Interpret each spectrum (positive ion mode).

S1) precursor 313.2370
295.227 | 999; 277.216 | 739; 141.127 | 708 = C9H17O+; 81.070 | 294 = C6H9+; 97.102 | 266 = C7H13+; 109.101 | 264 = C8H13+; 189.112 | 263 = C9H17O4+; 169.122 | 253 = C10H17O2+; 107.086 | 237 = C8H11+; 125.096 | 237 = C8H13O+
The ion is C18H33O4+. Observed at 10.4 min.

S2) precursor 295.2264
295.227 | 999 = precursor; 277.216 | 729 = C18H29O2+; 71.086 | 390 = C5H11+; 81.070 | 379 = C6H9+; 93.070 | 330 = C7H9+; 99.081 | 307 = C6H11O+; 97.102 | 300 = C7H13+; 107.086 | 277 = C8H11+; 79.055 | 270 = C6H7+; 125.096 | 253 = C8H13O+
Likely formula C18H30O3 ([M+H]+, ion C18H31O3+). Observed at 10.4 min.

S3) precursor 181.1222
116.972 | 999; 181.122 | 871 = precursor; 111.044 | 737 = C6H7O2+; 107.086 | 463 = C8H11+; 135.117 | 403 = C10H15+; 139.988 | 299; 95.086 | 289 = C7H11+; 163.112 | 288 = C11H15O+; 125.060 | 260 = C7H9O2+; 163.148 | 255
The ion is C11H17O2+. May be an in-source fragment. Observed at 10.4 min.

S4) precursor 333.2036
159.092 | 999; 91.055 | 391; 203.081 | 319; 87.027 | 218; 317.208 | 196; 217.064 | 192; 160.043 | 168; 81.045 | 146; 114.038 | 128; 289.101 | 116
The ion is C18H30NaO4+. This ion alone may not settle the call. Some main peaks are unassigned, so the spectrum may be mixed. Observed at 10.4 min.

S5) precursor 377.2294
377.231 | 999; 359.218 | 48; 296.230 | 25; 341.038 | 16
Best ion formula, uncertain: C20H34NaO5+. Observed at 10.5 min.

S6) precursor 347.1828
347.183 | 999 = precursor; 223.094 | 151 = C10H16NaO4+; 216.063 | 121; 261.146 | 93 = C14H22NaO3+; 329.172 | 65 = C18H26NaO4+; 269.126 | 20; 216.043 | 12; 223.115 | 12; 172.040 | 11; 259.133 | 9
Likely formula C18H28O5 ([M+Na]+, ion C18H28NaO5+). Observed at 10.5 min.

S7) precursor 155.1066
109.102 | 999 = C8H13+; 113.964 | 426; 72.938 | 356; 71.050 | 346 = C4H7O+; 95.086 | 341 = C7H11+; 131.974 | 308; 85.102 | 257 = C6H13+; 81.070 | 252 = C6H9+; 90.948 | 166; 113.096 | 161 = C7H13O+
Likely formula C9H14O2 ([M+H]+, ion C9H15O2+). Observed at 10.6 min.
Structure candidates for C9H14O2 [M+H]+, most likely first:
4-Oxo-2-nonenal, CCCCCC(=O)C=CC=O 0.08
5-pentyl-3H-furan-2-one, CCCCCC1=CCC(=O)O1 0.08
2-propan-2-ylcyclohexane-1,4-dione, CC(C)C1CC(=O)CCC1=O 0.03
none of these 0.81

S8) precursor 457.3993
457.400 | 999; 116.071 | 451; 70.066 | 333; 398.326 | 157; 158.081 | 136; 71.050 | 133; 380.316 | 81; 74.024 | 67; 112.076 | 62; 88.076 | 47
Precursor loses C3H9N to 398.326. Low-mass fragments fit 158.081 C7H12NO3+, 116.071 C5H10NO2+, 112.076 C6H10NO+, 88.076 C4H10NO+, 74.024 C2H4NO2+, 71.050 C4H7O+, 70.066 C4H8N+. Observed at 10.6 min.

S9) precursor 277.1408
277.141 | 999 = precursor; 137.060 | 152 = C8H9O2+; 81.070 | 101 = C6H9+; 93.070 | 90 = C7H9+; 95.086 | 67 = C7H11+; 135.117 | 59 = C10H15+; 107.086 | 56 = C8H11+; 121.101 | 55 = C9H13+; 79.055 | 54 = C6H7+; 149.133 | 41 = C11H17+
Likely formula C14H22O4 ([M+Na]+, ion C14H22NaO4+). This ion alone may not settle the call. Observed at 10.6 min.

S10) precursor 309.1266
128.053 | 999 = C6H10NS+; 174.058 | 948 = C7H12NO2S+ from *CC1NC(C(=O)O)C(C)(C)S1; 309.127 | 675 = precursor; 100.040 | 238 = C4H6NO2+; 91.055 | 237 = C7H7+ benzyl/tropylium; 263.121 | 183 = C14H19N2OS+; 136.076 | 165 = C8H10NO+ from *NC(=O)Cc1ccccc1; 291.195 | 157; 177.102 | 124 = C10H13N2O+; 146.064 | 106 = C6H12NOS+
[M+H]+ of C15H20N2O3S, probably benzylpenilloic acid, CC1(C)SC(CNC(=O)Cc2ccccc2)NC1C(=O)O. Observed at 10.8 min.
Structure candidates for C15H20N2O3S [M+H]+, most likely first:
benzylpenilloic acid, CC1(C)SC(CNC(=O)Cc2ccccc2)NC1C(=O)O 0.76
none of these 0.24

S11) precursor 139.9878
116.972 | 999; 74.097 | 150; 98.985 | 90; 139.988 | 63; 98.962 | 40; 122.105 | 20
Reads as inorganic or metal-containing ion. Observed at 10.8 min.

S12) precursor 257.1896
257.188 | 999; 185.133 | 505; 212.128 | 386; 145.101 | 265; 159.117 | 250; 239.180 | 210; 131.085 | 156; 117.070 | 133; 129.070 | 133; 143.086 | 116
Precursor loses H2O to 239.180. Low-mass fragments fit 159.117 C12H15+, 145.101 C11H13+, 143.086 C11H11+, 131.085 C10H11+, 129.070 C10H9+, 117.070 C9H9+. Observed at 10.9 min.

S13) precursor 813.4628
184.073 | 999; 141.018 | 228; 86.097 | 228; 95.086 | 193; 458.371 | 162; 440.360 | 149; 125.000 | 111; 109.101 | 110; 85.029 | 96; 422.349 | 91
Low-mass fragments fit 109.101 C8H13+, 95.086 C7H11+, 86.097 C5H12N+, 85.029 C4H5O2+. Observed at 10.9 min.

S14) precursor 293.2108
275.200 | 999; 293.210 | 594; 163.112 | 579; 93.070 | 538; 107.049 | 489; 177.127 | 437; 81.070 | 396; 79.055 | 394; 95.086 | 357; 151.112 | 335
Precursor loses H2O to 275.200. Candidate ion formulas, none certain: C18H29O3+ (score 0.97, explains 86%). Assuming C18H29O3+: peaks explained: 275.200 C18H27O2+, 177.127 C12H17O+, 163.112 C11H15O+, 151.112 C10H15O+, 107.049 C7H7O+, 95.086 C7H11+, 93.070 C7H9+, 81.070 C6H9+, 79.055 C6H7+. Observed at 10.9 min.

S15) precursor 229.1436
127.039 | 999 = C6H7O3+; 81.034 | 854 = C5H5O+; 109.029 | 836 = C6H5O2+; 109.102 | 787 = C8H13+; 95.086 | 481 = C7H11+; 229.143 | 359 = precursor; 212.065 | 354; 99.045 | 232 = C5H7O2+; 123.081 | 199 = C8H11O+; 113.060 | 198 = C6H9O2+
Likely formula C12H20O4 ([M+H]+, ion C12H21O4+). Observed at 11.0 min.

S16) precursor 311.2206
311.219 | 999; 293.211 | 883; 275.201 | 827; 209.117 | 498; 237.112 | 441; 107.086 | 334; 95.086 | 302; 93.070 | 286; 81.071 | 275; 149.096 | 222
Precursor loses H2O to 293.211, 2 H2O to 275.201. Low-mass fragments fit 149.096 C10H13O+, 107.086 C8H11+, 95.086 C7H11+, 93.070 C7H9+, 81.071 C6H9+. Observed at 11.0 min.

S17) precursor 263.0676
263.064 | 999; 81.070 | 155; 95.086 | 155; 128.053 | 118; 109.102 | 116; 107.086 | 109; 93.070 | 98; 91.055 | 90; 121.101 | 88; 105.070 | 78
Low-mass fragments fit 121.101 C9H13+, 109.102 C8H13+, 107.086 C8H11+, 105.070 C8H9+, 95.086 C7H11+, 93.070 C7H9+, 91.055 C7H7+, 81.070 C6H9+. Candidate ion formulas, none certain: C13H15N2S2+ (score 0.10, explains 70%). Observed at 11.0 min.

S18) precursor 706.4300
184.073 | 999 = C5H15NO4P+; 86.097 | 213 = C5H12N+; 125.000 | 108 = C2H6O4P+
Best ion formula, uncertain: C35H65NO11P+. Observed at 11.0 min.

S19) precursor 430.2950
412.284 | 999; 337.252 | 751; 319.242 | 440; 209.133 | 413 = C16H17+; 76.040 | 342 = C2H6NO2+; 227.143 | 263 = C16H19O+; 158.081 | 209 = C7H12NO3+; 213.164 | 203 = C16H21+; 199.148 | 186 = C15H19+; 159.117 | 166 = C12H15+
The ion is C26H40NO4+. Likely class: Steroids and steroid derivatives. Observed at 11.0 min.

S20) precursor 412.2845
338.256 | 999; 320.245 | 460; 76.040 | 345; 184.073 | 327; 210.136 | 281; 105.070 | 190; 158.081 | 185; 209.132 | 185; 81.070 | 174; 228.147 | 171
Low-mass fragments fit 158.081 C7H12NO3+, 105.070 C8H9+, 81.070 C6H9+, 76.040 C2H6NO2+. Observed at 11.0 min.

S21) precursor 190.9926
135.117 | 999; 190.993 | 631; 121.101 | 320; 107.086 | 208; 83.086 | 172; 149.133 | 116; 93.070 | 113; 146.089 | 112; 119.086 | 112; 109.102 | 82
Not annotated. Observed at 11.1 min.

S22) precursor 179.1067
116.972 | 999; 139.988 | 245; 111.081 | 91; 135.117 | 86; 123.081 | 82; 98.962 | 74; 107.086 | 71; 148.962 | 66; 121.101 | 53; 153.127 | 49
The ion is C11H15O2+. Some main peaks are unassigned, so the spectrum may be mixed. Observed at 11.1 min.

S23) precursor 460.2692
119.086 | 999 = C9H11+; 135.081 | 215 = C9H11O+; 107.086 | 105 = C8H11+; 415.211 | 41; 281.138 | 24; 91.055 | 24; 129.055 | 21
Best ion formula, uncertain: C26H38NO6+. This scan alone may not settle the call. Observed at 11.1 min.

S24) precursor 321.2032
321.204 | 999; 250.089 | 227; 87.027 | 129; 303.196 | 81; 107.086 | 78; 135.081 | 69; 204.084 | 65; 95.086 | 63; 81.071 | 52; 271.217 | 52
Low-mass fragments fit 107.086 C8H11+, 95.086 C7H11+. Observed at 11.1 min.

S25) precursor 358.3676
358.368 | 999 = precursor; 212.975 | 161; 88.076 | 103; 106.087 | 61; 340.357 | 56 = C22H46NO+; 70.066 | 56; 102.092 | 31; 71.086 | 14 = C5H11+; 190.993 | 11; 194.965 | 11
The ion is C22H48NO2+. Observed at 11.2 min.

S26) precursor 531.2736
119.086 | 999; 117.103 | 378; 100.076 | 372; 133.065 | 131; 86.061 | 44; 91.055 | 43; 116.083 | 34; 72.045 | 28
Low-mass fragments fit 133.065 C9H9O+, 119.086 C9H11+, 117.103 C5H13N2O+, 100.076 C5H10NO+. Observed at 11.2 min.

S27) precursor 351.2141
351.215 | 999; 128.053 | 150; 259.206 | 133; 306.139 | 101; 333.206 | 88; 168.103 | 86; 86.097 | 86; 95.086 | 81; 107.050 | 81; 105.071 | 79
Low-mass fragments fit 105.071 C8H9+, 95.086 C7H11+. Observed at 11.3 min.

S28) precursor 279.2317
279.232 | 999 = precursor; 219.057 | 918; 81.070 | 805 = C6H9+; 95.086 | 732 = C7H11+; 109.102 | 292 = C8H13+; 113.096 | 278 = C7H13O+; 85.102 | 259 = C6H13+; 99.081 | 193 = C6H11O+; 71.086 | 182 = C5H11+; 147.117 | 178 = C11H15+
The ion is C18H31O2+. Observed at 11.3 min.

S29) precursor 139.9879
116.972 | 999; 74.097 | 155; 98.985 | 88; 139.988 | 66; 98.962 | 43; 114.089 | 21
Reads as inorganic or metal-containing ion. Observed at 11.4 min.

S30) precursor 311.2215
293.211 | 999; 95.086 | 729 = C7H11+; 155.107 | 592 = C9H15O2+; 109.102 | 381 = C8H13+; 275.200 | 300; 151.112 | 239 = C10H15O+; 93.071 | 224 = C7H9+; 133.102 | 221 = C10H13+; 81.070 | 200 = C6H9+; 91.055 | 198 = C7H7+
The ion is C18H31O4+. Observed at 11.5 min.

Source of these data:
Species named by the depositors: Streptomyces
Instrument: Q Exactive
Title: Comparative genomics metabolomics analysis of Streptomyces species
